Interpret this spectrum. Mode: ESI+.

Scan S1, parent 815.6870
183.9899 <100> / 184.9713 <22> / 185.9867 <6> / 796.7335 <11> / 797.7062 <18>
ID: Ion formula C47H94N2O6P+; adduct and structure open. The selected precursor is its M+2 isotope peak. Eluted at 22.9 min.

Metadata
Species: Homo sapiens
MS platform: LTQ Velos ETD
This injection: material: blood plasma; clinical group: undiagnosed disease network participant (proband or relative); method: LC-MS/MS lipidomics positive mode
Title: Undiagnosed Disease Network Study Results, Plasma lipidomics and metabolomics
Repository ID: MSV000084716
